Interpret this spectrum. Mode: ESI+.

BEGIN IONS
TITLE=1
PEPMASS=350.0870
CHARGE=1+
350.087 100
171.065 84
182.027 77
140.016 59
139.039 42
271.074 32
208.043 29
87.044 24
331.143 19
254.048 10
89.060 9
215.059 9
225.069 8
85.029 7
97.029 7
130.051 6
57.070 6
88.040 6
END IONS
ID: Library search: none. No confident formula. By mass alone: 130.051 C5H8NO3+, 97.029 C5H5O2+, 89.060 C4H9O2+, 88.040 C3H6NO2+, 87.044 C4H7O2+, 85.029 C4H5O2+, 57.070 C4H9+. RT 0.7 min.

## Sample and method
Species: Homo sapiens
Mass spectrometer: Q Exactive
Method: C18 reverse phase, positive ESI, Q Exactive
Time: day 5
Extract: ethanol-water (9:1)
Material: feces
Accession: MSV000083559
